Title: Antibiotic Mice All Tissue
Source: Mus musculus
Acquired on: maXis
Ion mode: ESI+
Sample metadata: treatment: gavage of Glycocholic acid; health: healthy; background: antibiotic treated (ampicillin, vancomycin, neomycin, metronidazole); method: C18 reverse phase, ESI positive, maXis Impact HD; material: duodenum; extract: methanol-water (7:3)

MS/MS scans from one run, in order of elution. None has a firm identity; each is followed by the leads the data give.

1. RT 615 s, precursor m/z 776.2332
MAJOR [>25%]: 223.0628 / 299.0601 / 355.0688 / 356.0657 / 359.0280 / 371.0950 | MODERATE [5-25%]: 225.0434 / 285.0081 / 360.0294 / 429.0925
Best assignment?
Reads as siloxane background ion.

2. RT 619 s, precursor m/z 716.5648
MAJOR [>25%]: 264.2665 [C18H34N+] | MODERATE [5-25%]: 252.2661 / 253.2720 / 265.2699 / 272.2558 / 282.2780 [C18H36NO+] / 518.4888 [C34H64NO2+] / 520.5005 / 536.5098 | MINOR [<5%]: 519.4885 [C38H63+]
Which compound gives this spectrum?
Probably HexCer 34:1;O3, C40H77NO9, as [M+H]+.

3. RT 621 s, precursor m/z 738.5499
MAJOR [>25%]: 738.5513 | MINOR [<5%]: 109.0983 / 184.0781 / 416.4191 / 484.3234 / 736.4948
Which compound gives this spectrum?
Tentative composition C40H77NNaO9+. This ion alone may not settle the call.

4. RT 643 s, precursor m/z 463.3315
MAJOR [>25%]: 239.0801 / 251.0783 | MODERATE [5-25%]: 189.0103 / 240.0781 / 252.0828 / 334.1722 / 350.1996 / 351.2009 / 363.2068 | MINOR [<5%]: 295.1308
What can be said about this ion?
The ion is C30H43N2O2+. A better scan would help confirm this. Much of the strong signal is not assigned to this ion.

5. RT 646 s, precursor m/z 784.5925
MAJOR [>25%]: 184.0730 [C5H15NO4P+] / 784.5883 [C43H83N3O7P+ (precursor)] | MODERATE [5-25%]: 142.9373 / 190.9036 | MINOR [<5%]: 128.1073 [C7H14NO+] / 235.1262 / 338.9338
Best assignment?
Tentatively the lipid SM 38:5;O3 (C43H79N2O7P, [M+NH4]+).

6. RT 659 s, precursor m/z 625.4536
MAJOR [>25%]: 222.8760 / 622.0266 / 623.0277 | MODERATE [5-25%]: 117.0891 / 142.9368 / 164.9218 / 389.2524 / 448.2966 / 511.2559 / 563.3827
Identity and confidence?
No annotation.

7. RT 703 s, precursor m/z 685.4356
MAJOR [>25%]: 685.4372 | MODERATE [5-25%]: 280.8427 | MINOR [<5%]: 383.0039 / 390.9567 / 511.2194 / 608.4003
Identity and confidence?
Tentative composition C42H63NaO4P+. This ion alone may not settle the call.

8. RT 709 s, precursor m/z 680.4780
MAJOR [>25%]: 495.2666 [C30H40O4P+] / 551.3265 [C34H48O4P+] / 607.3909 [C38H56O4P+ (loss of C4H11N)] / 608.3959 [C38H57O4P+•] / 663.4497 [C42H64O4P+ (loss of NH3)] | MODERATE [5-25%]: 439.2036 [C26H32O4P+] / 496.2743 [C30H41O4P+•] / 552.3195 [C33H47NO4P+] / 553.3382 / 664.4514
Which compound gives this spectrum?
Tentative composition C42H67NO4P+.

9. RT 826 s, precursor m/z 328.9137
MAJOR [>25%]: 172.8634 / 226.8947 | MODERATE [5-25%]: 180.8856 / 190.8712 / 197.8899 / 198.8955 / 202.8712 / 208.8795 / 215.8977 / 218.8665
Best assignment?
Reads as inorganic or metal-containing ion.

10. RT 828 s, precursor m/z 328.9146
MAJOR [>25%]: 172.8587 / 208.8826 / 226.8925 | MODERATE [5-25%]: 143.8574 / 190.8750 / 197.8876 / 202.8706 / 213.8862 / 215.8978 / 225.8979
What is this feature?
Reads as inorganic or metal-containing ion.
